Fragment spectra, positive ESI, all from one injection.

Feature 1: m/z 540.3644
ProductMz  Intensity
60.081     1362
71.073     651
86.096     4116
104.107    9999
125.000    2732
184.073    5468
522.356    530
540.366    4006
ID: Likely formula C26H54NO8P ([M+H]+, ion C26H55NO8P+). (p = 0.95). Elutes at 462 s.
Assigned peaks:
m/z 60.081 C3H10N+
m/z 86.096 C5H12N+
m/z 104.107 C5H14NO+
m/z 125.000 C2H6O4P+
m/z 184.073 C5H15NO4P+
m/z 522.356 C26H53NO7P+ (loss of H2O)
m/z 540.366 C26H55NO8P+ (precursor)

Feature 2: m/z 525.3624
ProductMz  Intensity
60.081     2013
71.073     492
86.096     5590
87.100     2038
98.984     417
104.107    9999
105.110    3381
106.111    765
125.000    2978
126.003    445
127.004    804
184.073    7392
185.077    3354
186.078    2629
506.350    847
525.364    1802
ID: Fragments with one fitting formula: 104.107 C5H14NO+, 86.096 C5H12N+, 60.081 C3H10N+. Possible markers: 104.107 (choline). Elutes at 463 s.

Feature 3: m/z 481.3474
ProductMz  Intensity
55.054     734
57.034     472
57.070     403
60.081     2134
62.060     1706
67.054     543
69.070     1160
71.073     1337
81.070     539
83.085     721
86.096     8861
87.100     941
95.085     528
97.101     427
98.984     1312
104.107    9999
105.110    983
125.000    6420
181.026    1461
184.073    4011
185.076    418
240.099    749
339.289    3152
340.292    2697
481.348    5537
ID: A weak lead: LPC O-16:1, C24H50NO6P, [M+H]+. The selected precursor is its M+1 isotope peak. (p = 0.68). Elutes at 464 s.

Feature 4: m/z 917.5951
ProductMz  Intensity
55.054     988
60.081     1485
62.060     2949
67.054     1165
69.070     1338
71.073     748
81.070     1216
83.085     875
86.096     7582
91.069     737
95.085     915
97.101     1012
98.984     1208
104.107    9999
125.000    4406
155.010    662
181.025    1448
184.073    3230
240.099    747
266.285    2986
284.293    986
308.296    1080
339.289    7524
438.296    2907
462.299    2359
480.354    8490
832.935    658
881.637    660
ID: Fragments with one fitting formula: 104.107 C5H14NO+, 97.101 C7H13+, 95.085 C7H11+, 86.096 C5H12N+, 83.085 C6H11+, 81.070 C6H9+, 69.070 C5H9+, 67.054 C5H7+, 62.060 C2H8NO+, 60.081 C3H10N+, 55.054 C4H7+. Possible markers: 104.107 (choline). Elutes at 464 s.

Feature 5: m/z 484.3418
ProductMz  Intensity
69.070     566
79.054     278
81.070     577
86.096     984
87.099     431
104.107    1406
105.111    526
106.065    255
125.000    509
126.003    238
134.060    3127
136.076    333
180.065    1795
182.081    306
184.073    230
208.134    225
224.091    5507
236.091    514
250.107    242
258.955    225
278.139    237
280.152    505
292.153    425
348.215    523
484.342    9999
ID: Candidate ion formulas, none certain: C30H46NO4+, score 0.73. Assuming C30H46NO4+: fragment formulas: 278.139 C15H20NO4+, 250.107 C13H16NO4+, 236.091 C12H14NO4+, 224.091 C11H14NO4+, 208.134 C12H18NO2+, 182.081 C9H12NO3+, 180.065 C9H10NO3+, 136.076 C8H10NO+, 134.060 C8H8NO+, 106.065 C7H8N+, 104.107 C5H14NO+, 86.096 C5H12N+, 81.070 C6H9+, 79.054 C6H7+, 69.070 C5H9+. Elutes at 464 s.

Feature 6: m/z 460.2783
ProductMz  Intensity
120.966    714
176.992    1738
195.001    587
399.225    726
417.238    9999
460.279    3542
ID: A weak lead: LPE O-16:1, C21H44NO6P, [M+Na]+. (p = 0.54). Elutes at 464 s.
Assigned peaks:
m/z 176.992 C3H7NaO5P+
m/z 417.238 C19H39NaO6P+ (loss of C2H5N)
m/z 460.279 C21H44NNaO6P+ (precursor)

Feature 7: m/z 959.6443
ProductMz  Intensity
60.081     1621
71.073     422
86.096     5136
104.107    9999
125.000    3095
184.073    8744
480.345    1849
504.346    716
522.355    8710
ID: Fragments with one fitting formula: 104.107 C5H14NO+, 86.096 C5H12N+, 60.081 C3H10N+. Possible markers: 104.107 (choline). Elutes at 465 s.

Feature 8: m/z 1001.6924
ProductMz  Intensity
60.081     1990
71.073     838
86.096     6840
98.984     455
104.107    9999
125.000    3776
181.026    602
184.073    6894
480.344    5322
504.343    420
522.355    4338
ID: Fragments with one fitting formula: 104.107 C5H14NO+, 86.096 C5H12N+, 60.081 C3H10N+. Possible markers: 104.107 (choline). Elutes at 465 s.

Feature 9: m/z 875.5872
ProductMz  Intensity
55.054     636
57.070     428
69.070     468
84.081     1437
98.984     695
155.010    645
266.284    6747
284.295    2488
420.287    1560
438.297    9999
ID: Ion formula probably C42H89N2O12P2+. (p = 0.58). Elutes at 465 s.
Assigned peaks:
m/z 55.054 C4H7+
m/z 57.070 C4H9+
m/z 69.070 C5H9+
m/z 84.081 C5H10N+
m/z 98.984 H4O4P+
m/z 155.010 C3H8O5P+
m/z 266.284 C18H36N+
m/z 284.295 C18H38NO+
m/z 420.287 C21H43NO5P+
m/z 438.297 C21H45NO6P+

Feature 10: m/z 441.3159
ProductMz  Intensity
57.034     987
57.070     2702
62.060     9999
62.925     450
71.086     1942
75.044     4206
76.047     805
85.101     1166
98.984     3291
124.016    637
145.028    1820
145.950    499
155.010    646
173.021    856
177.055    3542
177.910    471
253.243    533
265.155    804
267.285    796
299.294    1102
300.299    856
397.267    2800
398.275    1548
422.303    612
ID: Fragments with one fitting formula: 85.101 C6H13+, 75.044 C3H7O2+, 71.086 C5H11+, 62.060 C2H8NO+, 57.070 C4H9+, 57.034 C3H5O+. Elutes at 467 s.

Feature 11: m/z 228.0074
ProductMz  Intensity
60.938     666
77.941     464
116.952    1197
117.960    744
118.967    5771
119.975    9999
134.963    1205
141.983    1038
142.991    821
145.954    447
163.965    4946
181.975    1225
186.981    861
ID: Reads as inorganic or metal-containing ion. (p = 0.80). Elutes at 469 s.

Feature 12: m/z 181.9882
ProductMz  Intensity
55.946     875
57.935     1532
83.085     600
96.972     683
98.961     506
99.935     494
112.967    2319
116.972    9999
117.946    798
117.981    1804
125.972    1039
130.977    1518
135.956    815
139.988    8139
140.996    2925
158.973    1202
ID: Reads as inorganic or metal-containing ion. (p = 0.80). Elutes at 471 s.

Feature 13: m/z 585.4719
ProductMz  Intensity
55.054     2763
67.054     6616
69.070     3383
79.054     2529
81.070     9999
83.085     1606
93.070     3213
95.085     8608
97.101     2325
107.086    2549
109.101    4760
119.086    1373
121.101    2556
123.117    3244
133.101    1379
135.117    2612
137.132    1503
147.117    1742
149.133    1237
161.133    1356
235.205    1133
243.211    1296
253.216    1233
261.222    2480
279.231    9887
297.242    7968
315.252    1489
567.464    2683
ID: Ion formula probably C34H65O7+. Elutes at 471 s.
Assigned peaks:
m/z 55.054 C4H7+
m/z 67.054 C5H7+
m/z 69.070 C5H9+
m/z 79.054 C6H7+
m/z 81.070 C6H9+
m/z 83.085 C6H11+
m/z 93.070 C7H9+
m/z 95.085 C7H11+
m/z 97.101 C7H13+
m/z 107.086 C8H11+
m/z 109.101 C8H13+
m/z 119.086 C9H11+
m/z 121.101 C9H13+
m/z 123.117 C9H15+
m/z 133.101 C10H13+
m/z 135.117 C10H15+
m/z 137.132 C10H17+
m/z 147.117 C11H15+
m/z 149.133 C11H17+
m/z 161.133 C12H17+
m/z 235.205 C16H27O+
m/z 243.211 C18H27+
m/z 253.216 C16H29O2+
m/z 261.222 C18H29O+
m/z 279.231 C18H31O2+
m/z 297.242 C18H33O3+
m/z 315.252 C18H35O4+

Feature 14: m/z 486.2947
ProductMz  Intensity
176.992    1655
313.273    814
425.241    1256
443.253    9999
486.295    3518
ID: Likely the lipid LPE O-18:2 (C23H46NO6P, [M+Na]+). (p = 0.88). Elutes at 472 s.
Assigned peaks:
m/z 176.992 C3H7NaO5P+
m/z 313.273 C19H37O3+
m/z 425.241 C21H39NaO5P+ (loss of C2H7NO)
m/z 443.253 C21H41NaO6P+ (loss of C2H5N)
m/z 486.295 C23H46NNaO6P+ (precursor)

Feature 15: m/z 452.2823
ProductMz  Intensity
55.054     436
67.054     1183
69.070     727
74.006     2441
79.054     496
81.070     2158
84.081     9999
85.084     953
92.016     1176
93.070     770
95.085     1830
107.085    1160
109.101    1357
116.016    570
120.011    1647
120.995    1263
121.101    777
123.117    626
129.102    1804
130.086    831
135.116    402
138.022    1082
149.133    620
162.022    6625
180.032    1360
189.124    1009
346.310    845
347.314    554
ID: Ion formula probably C25H42NO4S+. (p = 0.74). Elutes at 473 s.
Possible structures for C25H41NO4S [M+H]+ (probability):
52% CC(=O)NC(CS(=O)CC=C(C)CCC=C(C)CCC=C(C)CCC=C(C)C)C(=O)O
48% other
Assigned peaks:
m/z 55.054 C4H7+
m/z 67.054 C5H7+
m/z 69.070 C5H9+
m/z 74.006 C2H4NS+
m/z 79.054 C6H7+
m/z 81.070 C6H9+
m/z 84.081 C5H10N+
m/z 92.016 C2H6NOS+
m/z 93.070 C7H9+
m/z 95.085 C7H11+
m/z 107.085 C8H11+
m/z 109.101 C8H13+
m/z 116.016 C4H6NOS+
m/z 120.011 C3H6NO2S+
m/z 120.995 C3H5O3S+
m/z 121.101 C9H13+
m/z 123.117 C9H15+
m/z 130.086 C6H12NO2+
m/z 135.116 C10H15+
m/z 138.022 C3H8NO3S+
m/z 149.133 C11H17+
m/z 162.022 C5H8NO3S+
m/z 180.032 C5H10NO4S+
m/z 346.310 C23H40NO+

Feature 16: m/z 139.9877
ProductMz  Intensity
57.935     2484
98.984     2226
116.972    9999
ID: Reads as inorganic or metal-containing ion. (p = 0.80). Elutes at 473 s.

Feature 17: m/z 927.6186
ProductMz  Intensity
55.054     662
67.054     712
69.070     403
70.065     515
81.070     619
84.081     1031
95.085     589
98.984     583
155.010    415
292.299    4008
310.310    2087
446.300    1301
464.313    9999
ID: Ion formula probably C46H93N2O12P2+. (p = 0.53). Elutes at 473 s.
Assigned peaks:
m/z 55.054 C4H7+
m/z 67.054 C5H7+
m/z 69.070 C5H9+
m/z 70.065 C4H8N+
m/z 81.070 C6H9+
m/z 84.081 C5H10N+
m/z 95.085 C7H11+
m/z 98.984 H4O4P+
m/z 155.010 C3H8O5P+
m/z 292.299 C20H38N+
m/z 310.310 C20H40NO+
m/z 464.313 C23H47NO6P+

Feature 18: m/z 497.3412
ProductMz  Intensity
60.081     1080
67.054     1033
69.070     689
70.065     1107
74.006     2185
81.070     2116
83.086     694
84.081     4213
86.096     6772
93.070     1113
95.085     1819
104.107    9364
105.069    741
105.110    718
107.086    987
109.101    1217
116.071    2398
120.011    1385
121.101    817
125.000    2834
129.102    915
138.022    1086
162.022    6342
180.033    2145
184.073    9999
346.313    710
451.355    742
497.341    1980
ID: Ion formula probably C24H51NO7P+. The selected precursor is its M+1 isotope peak. (p = 0.83). Elutes at 474 s.

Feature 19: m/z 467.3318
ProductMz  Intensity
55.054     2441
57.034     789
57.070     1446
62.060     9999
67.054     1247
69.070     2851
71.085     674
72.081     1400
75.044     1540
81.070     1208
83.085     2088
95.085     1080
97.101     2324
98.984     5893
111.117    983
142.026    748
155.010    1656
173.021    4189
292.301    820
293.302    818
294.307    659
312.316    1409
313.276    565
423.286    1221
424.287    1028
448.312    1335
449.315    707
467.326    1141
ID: Likely the lipid LPE O-18:1 (C23H48NO6P, [M+H]+). The selected precursor is its M+1 isotope peak. (p = 0.78). Elutes at 474 s.

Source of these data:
Organism or sample type: Mus musculus
Instrument: Q Exactive
Extract: 70% methanol
Material: cecum
Title: BAAT knockout mouse metabolome
Keywords: Mouse, bile acid, BAAT
